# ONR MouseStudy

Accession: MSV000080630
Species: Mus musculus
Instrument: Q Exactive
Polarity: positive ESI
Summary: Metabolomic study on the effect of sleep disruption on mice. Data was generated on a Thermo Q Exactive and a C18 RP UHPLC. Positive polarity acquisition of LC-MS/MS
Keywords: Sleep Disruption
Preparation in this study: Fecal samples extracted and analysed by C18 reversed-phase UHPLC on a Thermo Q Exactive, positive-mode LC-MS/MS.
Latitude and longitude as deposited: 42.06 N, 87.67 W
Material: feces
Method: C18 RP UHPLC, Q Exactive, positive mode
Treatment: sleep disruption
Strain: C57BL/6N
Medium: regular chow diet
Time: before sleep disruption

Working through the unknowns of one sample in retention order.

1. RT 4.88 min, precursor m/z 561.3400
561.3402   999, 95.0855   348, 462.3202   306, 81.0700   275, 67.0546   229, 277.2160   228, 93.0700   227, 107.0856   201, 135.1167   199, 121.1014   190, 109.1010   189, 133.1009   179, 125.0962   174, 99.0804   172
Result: Ion formula probably C32H49O8+. This scan alone may not settle the call. (p = 0.76).
Assigned peaks: 561.3402 C32H49O8+ (precursor); 277.2160 C18H29O2+; 135.1167 C10H15+; 125.0962 C8H13O+; 109.1010 C8H13+; 107.0856 C8H11+; 99.0804 C6H11O+; 95.0855 C7H11+; 93.0700 C7H9+; 81.0700 C6H9+; 67.0546 C5H7+

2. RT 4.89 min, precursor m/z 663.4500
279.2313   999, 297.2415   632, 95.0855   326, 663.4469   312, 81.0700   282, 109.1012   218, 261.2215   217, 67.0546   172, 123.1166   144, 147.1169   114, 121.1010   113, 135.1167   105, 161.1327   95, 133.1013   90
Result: Small ions: 161.1327 C12H17+, 147.1169 C11H15+, 135.1167 C10H15+, 123.1166 C9H15+, 109.1012 C8H13+, 95.0855 C7H11+, 81.0700 C6H9+, 67.0546 C5H7+.

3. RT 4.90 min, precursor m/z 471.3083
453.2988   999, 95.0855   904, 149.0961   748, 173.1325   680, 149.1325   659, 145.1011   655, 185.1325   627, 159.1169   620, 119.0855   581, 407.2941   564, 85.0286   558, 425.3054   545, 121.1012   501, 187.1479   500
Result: Ion C27H44NaO5+, likely [M+Na]+ of C27H44O5; structure open. This ion alone may not settle the call. (p = 0.81).
Assigned peaks: 453.2988 C27H42NaO4+ (loss of H2O); 425.3054 C26H42NaO3+ (loss of CH2O2); 407.2941 C26H40NaO2+ (loss of CH2O2 + H2O); 187.1479 C14H19+; 185.1325 C14H17+; 173.1325 C13H17+; 159.1169 C12H15+; 149.1325 C11H17+; 149.0961 C10H13O+; 145.1011 C11H13+; 119.0855 C9H11+; 95.0855 C7H11+; 85.0286 C4H5O2+

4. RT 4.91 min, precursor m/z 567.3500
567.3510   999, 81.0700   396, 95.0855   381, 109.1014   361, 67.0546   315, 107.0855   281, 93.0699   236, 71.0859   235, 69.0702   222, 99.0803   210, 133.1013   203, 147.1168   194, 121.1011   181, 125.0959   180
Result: Small ions: 147.1168 C11H15+, 109.1014 C8H13+, 107.0855 C8H11+, 95.0855 C7H11+, 93.0699 C7H9+, 81.0700 C6H9+, 71.0859 C5H11+, 69.0702 C5H9+, 67.0546 C5H7+.

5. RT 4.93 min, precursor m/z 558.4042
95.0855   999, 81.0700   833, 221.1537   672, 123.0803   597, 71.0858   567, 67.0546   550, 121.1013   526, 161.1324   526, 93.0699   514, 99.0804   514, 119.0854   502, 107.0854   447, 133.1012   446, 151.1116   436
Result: Small ions: 161.1324 C12H17+, 119.0854 C9H11+, 107.0854 C8H11+, 95.0855 C7H11+, 93.0699 C7H9+, 81.0700 C6H9+, 71.0858 C5H11+, 67.0546 C5H7+.

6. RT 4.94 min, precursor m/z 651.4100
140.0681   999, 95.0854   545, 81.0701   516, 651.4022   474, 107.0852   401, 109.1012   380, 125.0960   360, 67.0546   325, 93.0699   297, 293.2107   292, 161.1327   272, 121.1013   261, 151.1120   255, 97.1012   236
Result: Small ions: 161.1327 C12H17+, 151.1120 C10H15O+, 109.1012 C8H13+, 107.0852 C8H11+, 97.1012 C7H13+, 95.0854 C7H11+, 93.0699 C7H9+, 81.0701 C6H9+, 67.0546 C5H7+.

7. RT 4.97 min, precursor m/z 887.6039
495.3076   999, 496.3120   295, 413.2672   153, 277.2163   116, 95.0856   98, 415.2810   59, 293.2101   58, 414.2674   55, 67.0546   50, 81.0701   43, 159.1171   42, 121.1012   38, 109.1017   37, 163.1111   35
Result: Small ions: 95.0856 C7H11+, 67.0546 C5H7+.

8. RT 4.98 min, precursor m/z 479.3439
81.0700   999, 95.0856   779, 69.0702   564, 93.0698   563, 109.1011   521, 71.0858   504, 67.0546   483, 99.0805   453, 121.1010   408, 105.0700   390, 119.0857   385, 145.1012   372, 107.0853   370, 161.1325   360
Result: Small ions: 161.1325 C12H17+, 145.1012 C11H13+, 119.0857 C9H11+, 109.1011 C8H13+, 107.0853 C8H11+, 105.0700 C8H9+, 95.0856 C7H11+, 93.0698 C7H9+, 81.0700 C6H9+, 71.0858 C5H11+, 69.0702 C5H9+, 67.0546 C5H7+.

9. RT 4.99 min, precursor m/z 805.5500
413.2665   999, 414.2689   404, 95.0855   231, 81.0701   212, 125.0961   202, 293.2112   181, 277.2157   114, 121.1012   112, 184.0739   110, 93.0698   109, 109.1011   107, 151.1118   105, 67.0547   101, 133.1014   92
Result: Small ions: 109.1011 C8H13+, 95.0855 C7H11+, 93.0698 C7H9+, 81.0701 C6H9+, 67.0547 C5H7+.

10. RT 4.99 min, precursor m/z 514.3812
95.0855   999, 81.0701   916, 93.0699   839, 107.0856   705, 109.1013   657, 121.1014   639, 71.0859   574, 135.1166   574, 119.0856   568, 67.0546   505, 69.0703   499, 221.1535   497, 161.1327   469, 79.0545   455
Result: Small ions: 161.1327 C12H17+, 135.1166 C10H15+, 119.0856 C9H11+, 109.1013 C8H13+, 107.0856 C8H11+, 95.0855 C7H11+, 93.0699 C7H9+, 81.0701 C6H9+, 79.0545 C6H7+, 71.0859 C5H11+, 69.0703 C5H9+, 67.0546 C5H7+.

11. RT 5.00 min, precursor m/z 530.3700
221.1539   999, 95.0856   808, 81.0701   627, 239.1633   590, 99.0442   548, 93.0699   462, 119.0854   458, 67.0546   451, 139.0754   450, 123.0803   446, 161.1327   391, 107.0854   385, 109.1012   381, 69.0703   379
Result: Small ions: 161.1327 C12H17+, 119.0854 C9H11+, 109.1012 C8H13+, 107.0854 C8H11+, 95.0856 C7H11+, 93.0699 C7H9+, 81.0701 C6H9+, 69.0703 C5H9+, 67.0546 C5H7+. Tentative formulas, best first: C28H52NO8+ (score 0.28, explains 100%). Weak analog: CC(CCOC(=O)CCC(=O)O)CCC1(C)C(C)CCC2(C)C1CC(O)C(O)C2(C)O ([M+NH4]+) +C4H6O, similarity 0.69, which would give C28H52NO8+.

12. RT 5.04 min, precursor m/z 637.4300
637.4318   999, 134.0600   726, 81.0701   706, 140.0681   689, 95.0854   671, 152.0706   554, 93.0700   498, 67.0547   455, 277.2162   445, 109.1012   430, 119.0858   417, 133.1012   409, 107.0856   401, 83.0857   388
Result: Ion formula probably C36H61O9+. (p = 0.80).
Assigned peaks: 637.4318 C36H61O9+ (precursor); 277.2162 C18H29O2+; 119.0858 C9H11+; 109.1012 C8H13+; 107.0856 C8H11+; 95.0854 C7H11+; 93.0700 C7H9+; 83.0857 C6H11+; 81.0701 C6H9+; 67.0547 C5H7+

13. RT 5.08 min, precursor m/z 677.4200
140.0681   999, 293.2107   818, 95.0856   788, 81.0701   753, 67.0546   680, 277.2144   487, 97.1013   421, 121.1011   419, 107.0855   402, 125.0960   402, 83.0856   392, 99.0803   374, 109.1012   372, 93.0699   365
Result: Small ions: 109.1012 C8H13+, 107.0855 C8H11+, 97.1013 C7H13+, 95.0856 C7H11+, 93.0699 C7H9+, 83.0856 C6H11+, 81.0701 C6H9+, 67.0546 C5H7+.

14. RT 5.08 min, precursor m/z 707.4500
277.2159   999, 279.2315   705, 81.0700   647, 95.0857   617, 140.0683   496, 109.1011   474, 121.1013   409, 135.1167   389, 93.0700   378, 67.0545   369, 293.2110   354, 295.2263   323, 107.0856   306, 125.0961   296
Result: Small ions: 135.1167 C10H15+, 109.1011 C8H13+, 107.0856 C8H11+, 95.0857 C7H11+, 93.0700 C7H9+, 81.0700 C6H9+, 67.0545 C5H7+.

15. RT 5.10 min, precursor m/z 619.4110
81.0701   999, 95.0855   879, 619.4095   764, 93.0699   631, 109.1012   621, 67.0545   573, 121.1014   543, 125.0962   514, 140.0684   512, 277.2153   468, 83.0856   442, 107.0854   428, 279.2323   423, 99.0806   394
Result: Small ions: 109.1012 C8H13+, 107.0854 C8H11+, 95.0855 C7H11+, 93.0699 C7H9+, 83.0856 C6H11+, 81.0701 C6H9+, 67.0545 C5H7+.
